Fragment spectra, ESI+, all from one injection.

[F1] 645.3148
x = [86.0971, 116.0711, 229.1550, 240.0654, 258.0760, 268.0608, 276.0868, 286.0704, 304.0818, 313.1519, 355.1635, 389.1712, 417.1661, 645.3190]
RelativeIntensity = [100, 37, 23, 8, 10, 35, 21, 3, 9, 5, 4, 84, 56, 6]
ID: Low-mass fragments fit 116.0711 C5H10NO2+, 86.0971 C5H12N+. No confident formula. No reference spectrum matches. Retention time: 6.6 min.

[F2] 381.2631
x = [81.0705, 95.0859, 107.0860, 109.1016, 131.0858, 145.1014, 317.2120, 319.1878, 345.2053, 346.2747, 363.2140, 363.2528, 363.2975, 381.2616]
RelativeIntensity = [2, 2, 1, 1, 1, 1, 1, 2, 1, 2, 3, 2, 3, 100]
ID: Losses from the precursor: H2O to 363.2528. Low-mass fragments fit 145.1014 C11H13+, 131.0858 C10H11+, 109.1016 C8H13+, 107.0860 C8H11+, 95.0859 C7H11+, 81.0705 C6H9+. No confident formula. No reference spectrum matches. Retention time: 7.0 min.

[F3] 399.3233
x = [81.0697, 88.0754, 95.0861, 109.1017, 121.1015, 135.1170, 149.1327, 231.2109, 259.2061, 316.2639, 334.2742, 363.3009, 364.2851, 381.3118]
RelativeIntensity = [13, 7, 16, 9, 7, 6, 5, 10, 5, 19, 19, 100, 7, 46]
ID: C22H43N2O4+; most likely C22H42N2O4 as [M+H]+. No structure assigned. Retention time: 6.7 min.
Peak assignments: 381.3118 C22H41N2O3+ (loss of H2O) | 364.2851 C22H38NO3+ (loss of H2O + NH3) | 363.3009 C22H39N2O2+ (loss of 2 H2O) | 334.2742 C21H36NO2+ (loss of CH7NO2) | 316.2639 C21H34NO+ (loss of CH9NO3) | 149.1327 C11H17+ | 135.1170 C10H15+ | 121.1015 C9H13+ | 109.1017 C8H13+ | 95.0861 C7H11+ | 88.0754 C4H10NO+ | 81.0697 C6H9+

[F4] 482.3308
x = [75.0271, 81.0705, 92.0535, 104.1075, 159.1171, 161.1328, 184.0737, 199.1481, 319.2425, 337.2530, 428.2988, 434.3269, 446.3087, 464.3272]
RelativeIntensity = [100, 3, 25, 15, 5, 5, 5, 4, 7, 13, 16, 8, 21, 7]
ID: [M+H]+ of C27H47NO4S; best candidate, uncertain: CSCCNC(=O)CCC(C)C1CCC2C3C(O)C(O)C4CC(O)CCC4(C)C3CCC12C. Retention time: 6.9 min.
Peak assignments: 446.3087 C27H44NO2S+ (loss of 2 H2O) | 434.3269 C26H44NO4+ (loss of CH4S) | 428.2988 C27H42NOS+ (loss of 3 H2O) | 337.2530 C24H33O+ | 319.2425 C24H31+ | 161.1328 C12H17+ | 159.1171 C12H15+ | 104.1075 C5H14NO+ | 92.0535 C3H10NS+ | 75.0271 C3H7S+
Chance of each structure for C27H47NO4S [M+H]+: CSCCNC(=O)CCC(C)C1CCC2C3C(O)C(O)C4CC(O)CCC4(C)C3CCC12C: 0.57 | CSCCNC(=O)CCC(C)C1CCC2C3C(O)CC4CC(O)CCC4(C)C3CC(O)C12C: 0.17 | something else: 0.26

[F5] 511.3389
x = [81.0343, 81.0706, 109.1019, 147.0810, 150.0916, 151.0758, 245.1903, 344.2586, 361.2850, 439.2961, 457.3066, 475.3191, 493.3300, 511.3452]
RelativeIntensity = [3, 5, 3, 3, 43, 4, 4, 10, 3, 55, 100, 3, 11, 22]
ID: C27H47N2O7+; most likely C27H46N2O7 as [M+H]+. No structure assigned. Retention time: 6.7 min.
Peak assignments: 493.3300 C27H45N2O6+ (loss of H2O) | 457.3066 C27H41N2O4+ (loss of 3 H2O) | 439.2961 C27H39N2O3+ (loss of H8O4) | 344.2586 C22H34NO2+ | 245.1903 C17H25O+ | 150.0916 C9H12NO+ | 81.0706 C6H9+

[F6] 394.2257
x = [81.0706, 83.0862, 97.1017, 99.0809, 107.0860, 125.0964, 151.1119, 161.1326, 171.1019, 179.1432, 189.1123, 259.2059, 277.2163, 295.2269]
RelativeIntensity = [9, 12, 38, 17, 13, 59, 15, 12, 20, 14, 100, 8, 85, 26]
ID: Low-mass fragments fit 171.1019 C9H15O3+, 161.1326 C12H17+, 151.1119 C10H15O+, 125.0964 C8H13O+, 107.0860 C8H11+, 99.0809 C6H11O+, 97.1017 C7H13+, 83.0862 C6H11+, 81.0706 C6H9+. No confident formula. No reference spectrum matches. Retention time: 6.5 min.

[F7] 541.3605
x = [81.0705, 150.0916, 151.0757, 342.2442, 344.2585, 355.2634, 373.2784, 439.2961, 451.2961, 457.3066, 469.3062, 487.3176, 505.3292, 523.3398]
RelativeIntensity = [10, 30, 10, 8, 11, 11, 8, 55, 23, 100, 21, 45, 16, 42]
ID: Low-mass fragments fit 150.0916 C9H12NO+, 81.0705 C6H9+. No confident formula. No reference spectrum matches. Retention time: 6.6 min.

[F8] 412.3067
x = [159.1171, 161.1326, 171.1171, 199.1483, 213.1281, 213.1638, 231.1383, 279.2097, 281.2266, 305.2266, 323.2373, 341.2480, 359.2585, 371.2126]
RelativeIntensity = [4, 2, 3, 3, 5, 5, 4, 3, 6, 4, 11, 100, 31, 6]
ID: [M+NH4]+ of C23H38O5; best candidate, uncertain: Norcholic acid, CC(CC(=O)O)C1CCC2C3C(O)CC4CC(O)CCC4(C)C3CC(O)C12C. Retention time: 6.7 min.
Peak assignments: 359.2585 C23H35O3+ (loss of 2 H2O + NH3) | 341.2480 C23H33O2+ (loss of H9NO3) | 323.2373 C23H31O+ (loss of H11NO4) | 281.2266 C21H29+ | 213.1638 C16H21+ | 213.1281 C15H17O+ | 159.1171 C12H15+
Chance of each structure for C23H38O5 [M+NH4]+: Norcholic acid, CC(CC(=O)O)C1CCC2C3C(O)CC4CC(O)CCC4(C)C3CC(O)C12C: 0.53 | CC(CCC(=O)O)C1CCC2C1C(O)CC1C2C(O)CC2CC(O)CCC21C: 0.08 | CC(CCC(=O)O)C1CCC2C3C(O)CC4CC(O)CCC4C3CC(O)C12C: 0.05 | Noravicholic acid, CC(CC(=O)O)C1C(O)CC2C3C(O)CC4CC(O)CCC4(C)C3CCC21C: 0.04 | CC(CCC(=O)O)C1C(O)CC2C1CCC1C2C(O)CC2CC(O)CCC21C: 0.04 | something else: 0.26

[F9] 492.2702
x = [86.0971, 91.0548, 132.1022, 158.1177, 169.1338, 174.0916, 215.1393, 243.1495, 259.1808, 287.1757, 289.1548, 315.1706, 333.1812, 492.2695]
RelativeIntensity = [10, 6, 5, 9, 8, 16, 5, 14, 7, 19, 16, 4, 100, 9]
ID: Ion formula probably C25H38N3O7+. Retention time: 6.9 min.
Peak assignments: 492.2695 C25H38N3O7+ precursor | 333.1812 C18H25N2O4+ | 315.1706 C18H23N2O3+ | 289.1548 C16H21N2O3+ | 287.1757 C17H23N2O2+ | 259.1808 C16H23N2O+ | 243.1495 C15H19N2O+ | 215.1393 C10H19N2O3+ | 174.0916 C11H12NO+ | 169.1338 C9H17N2O+ | 158.1177 C8H16NO2+ | 132.1022 C6H14NO2+ | 91.0548 C7H7+ | 86.0971 C5H12N+

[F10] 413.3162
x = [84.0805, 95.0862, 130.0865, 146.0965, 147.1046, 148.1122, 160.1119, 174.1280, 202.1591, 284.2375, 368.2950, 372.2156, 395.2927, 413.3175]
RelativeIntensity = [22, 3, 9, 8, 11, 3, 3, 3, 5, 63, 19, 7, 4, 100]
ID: Losses from the precursor: CH3NO to 368.2950. Tentative formulas, best first: C26H41N2O2+, score 0.59. If right, neutral C26H40N2O2, [M+H]+. If C26H41N2O2+: fragment formulas: 368.2950 C25H38NO+, 284.2375 C20H30N+, 202.1591 C14H20N+, 174.1280 C12H16N+, 160.1119 C11H14N+, 148.1122 C10H14N+, 146.0965 C10H12N+, 130.0865 C6H12NO2+, 95.0862 C7H11+, 84.0805 C5H10N+. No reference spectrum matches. Retention time: 6.5 min.

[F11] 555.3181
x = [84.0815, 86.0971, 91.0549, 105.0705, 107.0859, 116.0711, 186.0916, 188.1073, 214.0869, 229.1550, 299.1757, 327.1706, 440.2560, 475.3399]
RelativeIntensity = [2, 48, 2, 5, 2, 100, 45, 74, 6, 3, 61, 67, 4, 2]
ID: Low-mass fragments fit 116.0711 C5H10NO2+, 105.0705 C8H9+, 86.0971 C5H12N+. Tentative formulas, best first: C30H43N4O6+, score 0.13. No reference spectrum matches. Retention time: 7.0 min.

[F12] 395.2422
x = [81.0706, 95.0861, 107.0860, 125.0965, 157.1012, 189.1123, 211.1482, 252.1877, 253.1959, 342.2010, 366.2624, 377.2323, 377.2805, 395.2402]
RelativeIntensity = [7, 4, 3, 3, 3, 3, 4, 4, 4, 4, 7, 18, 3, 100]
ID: Losses from the precursor: H2O to 377.2323. Low-mass fragments fit 157.1012 C12H13+, 125.0965 C8H13O+, 107.0860 C8H11+, 95.0861 C7H11+, 81.0706 C6H9+. No confident formula. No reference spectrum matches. Retention time: 7.0 min.

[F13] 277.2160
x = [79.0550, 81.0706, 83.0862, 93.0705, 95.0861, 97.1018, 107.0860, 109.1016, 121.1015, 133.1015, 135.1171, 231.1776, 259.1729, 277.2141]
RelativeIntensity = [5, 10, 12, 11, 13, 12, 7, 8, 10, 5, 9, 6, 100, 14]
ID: Ion formula C18H29O2+; adduct and structure open. Much of the strong signal is not assigned to this ion. Retention time: 6.9 min.

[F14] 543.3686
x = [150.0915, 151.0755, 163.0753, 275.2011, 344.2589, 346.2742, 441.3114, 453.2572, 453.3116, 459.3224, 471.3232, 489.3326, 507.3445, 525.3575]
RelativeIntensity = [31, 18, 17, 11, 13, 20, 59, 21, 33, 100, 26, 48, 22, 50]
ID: Losses from the precursor: H2O to 525.3575. Low-mass fragments fit 150.0915 C9H12NO+. No confident formula. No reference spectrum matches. Retention time: 7.0 min.

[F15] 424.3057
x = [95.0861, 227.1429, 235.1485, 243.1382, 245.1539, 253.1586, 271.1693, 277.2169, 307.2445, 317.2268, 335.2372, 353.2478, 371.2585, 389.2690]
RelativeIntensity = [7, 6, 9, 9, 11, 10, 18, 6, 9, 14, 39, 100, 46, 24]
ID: [M+NH4]+ of C24H38O5; best candidate, uncertain: 7-Ketodeoxycholic acid, CC(CCC(=O)O)C1CCC2C3C(=O)CC4CC(O)CCC4(C)C3CC(O)C12C. Retention time: 6.8 min.
Peak assignments: 389.2690 C24H37O4+ (loss of H2O + NH3) | 371.2585 C24H35O3+ (loss of 2 H2O + NH3) | 353.2478 C24H33O2+ (loss of H9NO3) | 335.2372 C24H31O+ (loss of H11NO4) | 277.2169 C18H29O2+ | 227.1429 C16H19O+ | 95.0861 C7H11+
Chance of each structure for C24H38O5 [M+NH4]+: 7-Ketodeoxycholic acid, CC(CCC(=O)O)C1CCC2C3C(=O)CC4CC(O)CCC4(C)C3CC(O)C12C: 0.65 | something else: 0.35

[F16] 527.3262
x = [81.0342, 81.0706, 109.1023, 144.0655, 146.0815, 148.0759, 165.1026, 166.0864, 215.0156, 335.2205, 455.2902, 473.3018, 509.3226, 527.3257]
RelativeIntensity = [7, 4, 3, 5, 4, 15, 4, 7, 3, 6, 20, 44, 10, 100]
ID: Low-mass fragments fit 165.1026 C9H13N2O+, 146.0815 C6H12NO3+, 144.0655 C6H10NO3+, 81.0706 C6H9+, 81.0342 C5H5O+. No confident formula. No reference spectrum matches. Retention time: 6.6 min.

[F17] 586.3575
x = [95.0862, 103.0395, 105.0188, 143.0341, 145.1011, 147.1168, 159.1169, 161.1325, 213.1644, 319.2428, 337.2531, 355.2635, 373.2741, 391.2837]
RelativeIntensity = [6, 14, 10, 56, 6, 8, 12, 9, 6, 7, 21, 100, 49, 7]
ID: C30H52NO10+; most likely C30H48O10 as [M+NH4]+. No structure assigned. Retention time: 6.8 min.
Peak assignments: 391.2837 C24H39O4+ | 373.2741 C24H37O3+ | 319.2428 C24H31+ | 213.1644 C16H21+ | 161.1325 C12H17+ | 159.1169 C12H15+ | 147.1168 C11H15+ | 145.1011 C11H13+ | 143.0341 C6H7O4+ | 105.0188 C3H5O4+ | 103.0395 C4H7O3+ | 95.0862 C7H11+

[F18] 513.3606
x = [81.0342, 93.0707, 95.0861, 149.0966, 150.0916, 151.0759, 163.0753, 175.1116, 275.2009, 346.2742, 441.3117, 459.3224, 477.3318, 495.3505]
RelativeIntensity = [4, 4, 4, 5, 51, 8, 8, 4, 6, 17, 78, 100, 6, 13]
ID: Losses from the precursor: H2O to 495.3505. Low-mass fragments fit 150.0916 C9H12NO+, 149.0966 C10H13O+. No confident formula. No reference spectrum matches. Retention time: 7.1 min.

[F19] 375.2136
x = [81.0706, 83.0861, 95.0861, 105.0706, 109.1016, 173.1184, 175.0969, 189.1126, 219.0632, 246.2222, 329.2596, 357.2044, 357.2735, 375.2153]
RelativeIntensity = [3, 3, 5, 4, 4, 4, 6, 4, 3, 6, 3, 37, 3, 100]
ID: Ion formula probably C20H32NaO5+. Retention time: 6.5 min.
Peak assignments: 375.2153 C20H32NaO5+ precursor | 357.2044 C20H30NaO4+ (loss of H2O) | 219.0632 C10H12NaO4+ | 189.1126 C9H17O4+ | 175.0969 C8H15O4+ | 173.1184 C9H17O3+ | 109.1016 C8H13+ | 105.0706 C8H9+ | 95.0861 C7H11+ | 83.0861 C6H11+ | 81.0706 C6H9+

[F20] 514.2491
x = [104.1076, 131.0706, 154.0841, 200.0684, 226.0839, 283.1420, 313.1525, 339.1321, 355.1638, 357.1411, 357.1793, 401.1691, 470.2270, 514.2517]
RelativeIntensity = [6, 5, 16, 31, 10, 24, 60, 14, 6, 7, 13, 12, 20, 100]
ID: Low-mass fragments fit 131.0706 C6H11O3+, 104.1076 C5H14NO+. No confident formula. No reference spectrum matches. Retention time: 6.9 min.

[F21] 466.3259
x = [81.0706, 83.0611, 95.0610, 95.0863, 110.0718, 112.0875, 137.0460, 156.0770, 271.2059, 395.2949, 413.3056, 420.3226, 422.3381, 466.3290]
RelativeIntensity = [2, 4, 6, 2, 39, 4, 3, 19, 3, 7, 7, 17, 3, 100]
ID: Ion formula probably C25H44N3O5+. Retention time: 6.6 min.
Peak assignments: 466.3290 C25H44N3O5+ precursor | 422.3381 C24H44N3O3+ (loss of CO2) | 420.3226 C24H42N3O3+ (loss of CH2O2) | 413.3056 C25H39N3O2+• | 395.2949 C25H37N3O+• | 271.2059 C19H27O+ | 156.0770 C6H10N3O2+ | 112.0875 C5H10N3+ | 110.0718 C5H8N3+ | 95.0863 C7H11+ | 95.0610 C5H7N2+ | 83.0611 C4H7N2+ | 81.0706 C6H9+
Chance of each structure for C25H43N3O5 [M+H]+: O=C(O)CCCCCCCCCCCCCCCCCC(=O)NC(Cc1cnc[nH]1)C(=O)O (in silico): 0.10 | something else: 0.90

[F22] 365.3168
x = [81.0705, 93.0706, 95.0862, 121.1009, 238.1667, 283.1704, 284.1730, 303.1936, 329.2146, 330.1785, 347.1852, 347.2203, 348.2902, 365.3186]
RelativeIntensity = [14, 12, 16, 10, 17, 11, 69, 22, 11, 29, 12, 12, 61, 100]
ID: Ion formula C22H41N2O2+; adduct and structure open. This ion alone may not settle the call. Retention time: 6.8 min.

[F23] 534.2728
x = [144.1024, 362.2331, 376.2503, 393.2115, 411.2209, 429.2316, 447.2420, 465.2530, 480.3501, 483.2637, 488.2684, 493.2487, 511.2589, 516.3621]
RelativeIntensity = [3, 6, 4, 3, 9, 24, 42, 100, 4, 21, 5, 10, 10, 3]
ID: Tentative formulas, best first: C25H44NO9S+, score 0.43. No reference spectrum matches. Retention time: 7.0 min.

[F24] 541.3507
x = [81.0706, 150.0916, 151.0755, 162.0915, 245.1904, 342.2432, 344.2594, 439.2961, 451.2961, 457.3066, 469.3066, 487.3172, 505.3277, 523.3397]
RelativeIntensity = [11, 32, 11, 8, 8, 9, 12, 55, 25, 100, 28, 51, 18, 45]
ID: Ion formula probably C28H49N2O8+. This ion alone may not settle the call. Retention time: 6.5 min.
Peak assignments: 523.3397 C28H47N2O7+ (loss of H2O) | 505.3277 C28H45N2O6+ (loss of 2 H2O) | 487.3172 C28H43N2O5+ (loss of 3 H2O) | 469.3066 C28H41N2O4+ (loss of H8O4) | 457.3066 C27H41N2O4+ (loss of CH8O4) | 451.2961 C28H39N2O3+ (loss of H10O5) | 439.2961 C27H39N2O3+ | 344.2594 C22H34NO2+ | 245.1904 C17H25O+ | 162.0915 C10H12NO+ | 151.0755 C9H11O2+ | 150.0916 C9H12NO+ | 81.0706 C6H9+

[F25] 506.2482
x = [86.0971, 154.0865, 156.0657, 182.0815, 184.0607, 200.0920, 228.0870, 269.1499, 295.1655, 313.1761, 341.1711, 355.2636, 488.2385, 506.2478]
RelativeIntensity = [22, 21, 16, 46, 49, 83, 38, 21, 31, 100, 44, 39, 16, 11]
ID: Losses from the precursor: H2O to 488.2385. Low-mass fragments fit 156.0657 C7H10NO3+, 154.0865 C8H12NO2+, 86.0971 C5H12N+. Tentative formulas, best first: C25H36N3O8+, score 0.12. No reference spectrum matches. Retention time: 6.6 min.

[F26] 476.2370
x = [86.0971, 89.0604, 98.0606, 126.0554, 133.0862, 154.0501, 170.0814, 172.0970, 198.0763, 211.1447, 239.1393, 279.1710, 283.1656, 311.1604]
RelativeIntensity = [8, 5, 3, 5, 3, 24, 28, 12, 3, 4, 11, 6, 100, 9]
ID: Low-mass fragments fit 154.0501 C7H8NO3+, 126.0554 C6H8NO2+, 86.0971 C5H12N+. No confident formula. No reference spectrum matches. Retention time: 6.6 min.

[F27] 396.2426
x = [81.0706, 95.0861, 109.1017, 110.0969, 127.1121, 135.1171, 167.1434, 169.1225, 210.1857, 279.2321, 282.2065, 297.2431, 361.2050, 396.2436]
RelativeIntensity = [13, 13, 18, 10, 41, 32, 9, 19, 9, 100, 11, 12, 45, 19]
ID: C18H38NO6S+; most likely C18H34O6S as [M+NH4]+. No structure assigned. Retention time: 7.0 min.
Peak assignments: 396.2436 C18H38NO6S+ precursor | 361.2050 C18H33O5S+ (loss of H2O + NH3) | 297.2431 C18H33O3+ (loss of H5NO3S) | 282.2065 C16H28NO3+ | 210.1857 C13H24NO+ | 169.1225 C10H17O2+ | 167.1434 C11H19O+ | 135.1171 C10H15+ | 127.1121 C8H15O+ | 109.1017 C8H13+ | 95.0861 C7H11+ | 81.0706 C6H9+
Chance of each structure for C18H34O6S [M+NH4]+: 9-(3-heptyloxiran-2-yl)-9-sulfononanoic acid, CCCCCCCC1OC1C(CCCCCCCC(=O)O)S(=O)(=O)O: 0.04 | CCCCCCCC(=O)CC(CCCCCCCC(=O)O)S(=O)(=O)O (in silico): 0.04 | CCCCCCCC(=O)C(CCCCCCCCC(=O)O)S(=O)(=O)O (in silico): 0.03 | something else: 0.89

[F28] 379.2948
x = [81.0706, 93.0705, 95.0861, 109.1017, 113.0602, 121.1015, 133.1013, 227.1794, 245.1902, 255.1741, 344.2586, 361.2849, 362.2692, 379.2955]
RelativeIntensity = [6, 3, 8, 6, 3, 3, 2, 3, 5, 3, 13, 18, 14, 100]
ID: Ion formula probably C22H39N2O3+. This scan alone may not settle the call. Retention time: 6.6 min.
Peak assignments: 379.2955 C22H39N2O3+ precursor | 362.2692 C22H36NO3+ (loss of NH3) | 361.2849 C22H37N2O2+ (loss of H2O) | 344.2586 C22H34NO2+ (loss of H2O + NH3) | 245.1902 C17H25O+ | 133.1013 C10H13+ | 121.1015 C9H13+ | 113.0602 C6H9O2+ | 109.1017 C8H13+ | 95.0861 C7H11+ | 93.0705 C7H9+ | 81.0706 C6H9+

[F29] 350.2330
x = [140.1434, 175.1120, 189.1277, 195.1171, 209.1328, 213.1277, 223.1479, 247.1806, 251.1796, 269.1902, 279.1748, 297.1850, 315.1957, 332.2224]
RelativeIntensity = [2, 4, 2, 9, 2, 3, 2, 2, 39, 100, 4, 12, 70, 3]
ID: [M+NH4]+ of C20H28O4; a weak lead is CC(C)(O)c1ccc2c(c1)C(O)CC1C(C)(C(=O)O)CCCC21C or something close to it. Retention time: 6.8 min.
Peak assignments: 315.1957 C20H27O3+ (loss of H2O + NH3) | 297.1850 C20H25O2+ (loss of 2 H2O + NH3) | 279.1748 C20H23O+ (loss of H9NO3) | 269.1902 C19H25O+ (loss of CH7NO3) | 251.1796 C19H23+ (loss of CH9NO4)
Chance of each structure for C20H28O4 [M+NH4]+: CC(C)(O)c1ccc2c(c1)C(O)CC1C(C)(C(=O)O)CCCC21C: 0.27 | CC(CO)c1ccc2c(c1)C(O)CC1C(C)(C(=O)O)CCCC21C: 0.12 | 1beta,7beta-Dihydroxydehydroabietic acid, CC(C)c1ccc2c(c1)C(O)CC1C(C)(C(=O)O)CCC(O)C21C: 0.05 | CC(C)(O)c1ccc2c(c1)CCC1C(C)(C(=O)O)CCC(O)C21C: 0.03 | CC(O)(CO)c1ccc2c(c1)CCC1C(C)(C(=O)O)CCCC21C: 0.03 | something else: 0.50

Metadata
Organism: Mus musculus
Mass spectrometer: Q Exactive
Preparation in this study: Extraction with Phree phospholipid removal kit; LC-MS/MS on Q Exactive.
Study design: Non-targeted metabolomics of mouse fecal and plasma samples from a prebiotic (inulin) feeding study.
Material: feces
Extract: Phree phospholipid removal kit
Treatment: inulin prebiotic
Title: Plasma and Fecal Samples
Tags: metabolomics, plasma
